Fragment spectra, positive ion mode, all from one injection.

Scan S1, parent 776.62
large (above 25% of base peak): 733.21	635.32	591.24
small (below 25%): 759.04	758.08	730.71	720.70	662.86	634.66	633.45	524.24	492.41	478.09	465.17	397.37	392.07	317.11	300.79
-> Best ion formula, uncertain: C43H87NO8P+. Observed at 31.8 min.

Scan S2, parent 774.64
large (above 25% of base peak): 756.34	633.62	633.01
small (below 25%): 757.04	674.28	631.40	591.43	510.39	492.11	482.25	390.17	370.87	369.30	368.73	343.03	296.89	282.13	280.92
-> Best ion formula, uncertain: C44H89NO7P+. Observed at 35.2 min.

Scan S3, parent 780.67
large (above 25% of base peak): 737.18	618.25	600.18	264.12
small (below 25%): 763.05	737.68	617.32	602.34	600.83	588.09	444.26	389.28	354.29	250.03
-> Best ion formula, uncertain: C47H90NO7+. A better scan would help confirm this. Observed at 39.0 min.

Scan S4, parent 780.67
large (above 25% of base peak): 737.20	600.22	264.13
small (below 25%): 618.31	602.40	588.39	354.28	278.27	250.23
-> Best ion formula, uncertain: C47H90NO7+. A better scan would help confirm this. Observed at 39.0 min.

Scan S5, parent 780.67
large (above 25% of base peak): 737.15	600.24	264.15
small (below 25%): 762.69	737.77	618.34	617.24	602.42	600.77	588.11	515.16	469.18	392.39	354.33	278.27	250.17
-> Best ion formula, uncertain: C47H90NO7+. A better scan would help confirm this. Observed at 39.1 min.

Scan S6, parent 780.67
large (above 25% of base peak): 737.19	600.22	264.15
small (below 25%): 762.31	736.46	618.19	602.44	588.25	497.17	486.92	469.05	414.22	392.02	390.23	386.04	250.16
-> Best ion formula, uncertain: C47H90NO7+. A better scan would help confirm this. Observed at 39.1 min.

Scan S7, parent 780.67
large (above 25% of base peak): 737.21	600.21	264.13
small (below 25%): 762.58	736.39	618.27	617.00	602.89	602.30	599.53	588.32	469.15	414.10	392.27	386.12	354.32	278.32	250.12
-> Best ion formula, uncertain: C47H90NO7+. A better scan would help confirm this. Observed at 39.2 min.

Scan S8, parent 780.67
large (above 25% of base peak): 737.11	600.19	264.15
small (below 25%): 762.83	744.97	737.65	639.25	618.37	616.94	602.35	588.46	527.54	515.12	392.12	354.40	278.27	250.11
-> Best ion formula, uncertain: C47H90NO7+. A better scan would help confirm this. Observed at 39.2 min.

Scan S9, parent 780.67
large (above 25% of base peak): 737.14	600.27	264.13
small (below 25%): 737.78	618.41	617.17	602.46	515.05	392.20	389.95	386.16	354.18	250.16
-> Best ion formula, uncertain: C47H90NO7+. A better scan would help confirm this. Observed at 39.2 min.

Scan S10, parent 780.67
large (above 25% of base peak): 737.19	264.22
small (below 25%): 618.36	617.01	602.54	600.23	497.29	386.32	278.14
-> Best ion formula, uncertain: C47H90NO7+. A better scan would help confirm this. Observed at 39.3 min.

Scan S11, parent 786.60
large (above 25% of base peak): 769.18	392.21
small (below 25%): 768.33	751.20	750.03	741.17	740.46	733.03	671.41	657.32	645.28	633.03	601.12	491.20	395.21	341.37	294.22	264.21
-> Best ion formula, uncertain: C44H85NO8P+. Observed at 44.2 min.

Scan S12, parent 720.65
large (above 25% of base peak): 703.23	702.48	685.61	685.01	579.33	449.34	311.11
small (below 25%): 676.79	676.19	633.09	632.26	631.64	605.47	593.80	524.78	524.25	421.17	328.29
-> Best ion formula, uncertain: C45H86NO5+. Observed at 44.3 min.

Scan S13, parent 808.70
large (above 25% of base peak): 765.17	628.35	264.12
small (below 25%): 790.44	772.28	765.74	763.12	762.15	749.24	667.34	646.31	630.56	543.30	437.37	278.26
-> Best ion formula, uncertain: C49H94NO7+. A better scan would help confirm this. Observed at 45.0 min.

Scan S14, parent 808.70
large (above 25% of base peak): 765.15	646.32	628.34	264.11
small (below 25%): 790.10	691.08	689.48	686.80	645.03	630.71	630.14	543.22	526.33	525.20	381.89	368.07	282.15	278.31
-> Best ion formula, uncertain: C49H94NO7+. A better scan would help confirm this. Observed at 45.0 min.

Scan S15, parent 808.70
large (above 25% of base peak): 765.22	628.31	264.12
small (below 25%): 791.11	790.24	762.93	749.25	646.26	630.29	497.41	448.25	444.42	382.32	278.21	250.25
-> Best ion formula, uncertain: C49H94NO7+. A better scan would help confirm this. Observed at 45.1 min.

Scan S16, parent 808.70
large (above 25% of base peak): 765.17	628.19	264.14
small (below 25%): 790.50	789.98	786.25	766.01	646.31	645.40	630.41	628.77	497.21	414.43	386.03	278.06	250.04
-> Best ion formula, uncertain: C49H94NO7+. A better scan would help confirm this. Observed at 45.1 min.

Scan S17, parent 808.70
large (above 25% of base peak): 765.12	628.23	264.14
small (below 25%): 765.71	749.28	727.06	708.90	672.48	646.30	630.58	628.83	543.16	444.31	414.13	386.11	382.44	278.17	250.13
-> Best ion formula, uncertain: C49H94NO7+. A better scan would help confirm this. Observed at 45.1 min.

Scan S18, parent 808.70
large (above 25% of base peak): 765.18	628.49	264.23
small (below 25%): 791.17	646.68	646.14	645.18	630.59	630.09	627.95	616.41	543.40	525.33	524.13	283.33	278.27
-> Best ion formula, uncertain: C49H94NO7+. A better scan would help confirm this. Observed at 45.2 min.

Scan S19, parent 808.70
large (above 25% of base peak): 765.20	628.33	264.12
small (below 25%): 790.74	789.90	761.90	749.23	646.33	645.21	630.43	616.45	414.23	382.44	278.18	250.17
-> Best ion formula, uncertain: C49H94NO7+. A better scan would help confirm this. Observed at 45.2 min.

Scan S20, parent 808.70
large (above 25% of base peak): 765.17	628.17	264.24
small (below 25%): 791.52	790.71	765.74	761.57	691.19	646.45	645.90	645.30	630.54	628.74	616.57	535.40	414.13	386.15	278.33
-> Best ion formula, uncertain: C49H94NO7+. A better scan would help confirm this. Observed at 45.2 min.

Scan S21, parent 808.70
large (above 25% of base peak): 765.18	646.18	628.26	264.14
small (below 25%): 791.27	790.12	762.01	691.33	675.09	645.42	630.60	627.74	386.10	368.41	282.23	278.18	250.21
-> Best ion formula, uncertain: C49H94NO7+. A better scan would help confirm this. Observed at 45.3 min.

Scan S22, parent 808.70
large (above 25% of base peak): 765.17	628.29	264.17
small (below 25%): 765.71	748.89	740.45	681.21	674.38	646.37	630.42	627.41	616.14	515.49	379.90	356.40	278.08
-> Best ion formula, uncertain: C49H94NO7+. A better scan would help confirm this. Observed at 45.3 min.

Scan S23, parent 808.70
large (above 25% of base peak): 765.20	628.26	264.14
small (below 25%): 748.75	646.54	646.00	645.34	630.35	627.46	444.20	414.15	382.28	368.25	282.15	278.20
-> Best ion formula, uncertain: C49H94NO7+. A better scan would help confirm this. Observed at 45.3 min.

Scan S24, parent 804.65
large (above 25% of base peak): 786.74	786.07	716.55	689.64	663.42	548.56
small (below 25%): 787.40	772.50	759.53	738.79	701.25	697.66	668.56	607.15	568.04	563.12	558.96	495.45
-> Best ion formula, uncertain: C45H91NO8P+. Observed at 51.6 min.

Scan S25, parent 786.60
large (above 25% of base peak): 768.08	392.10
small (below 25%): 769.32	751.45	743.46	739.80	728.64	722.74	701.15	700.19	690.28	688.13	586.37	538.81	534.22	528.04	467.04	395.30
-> Best ion formula, uncertain: C44H85NO8P+. Observed at 51.9 min.

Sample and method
Organism or sample type: Homo sapiens
Preparation in this study: Lipid extraction from cultured fibroblasts; lipidomics by LC-MS.
Material: fibroblast cells
Treatment: human cytomegalovirus infection
Dataset: MetaboLights MTBLS652 - GNPS Infection-Induced Peroxisome Biogenesis Is a Metabolic Strategy for Herpesvirus Replication
Accession: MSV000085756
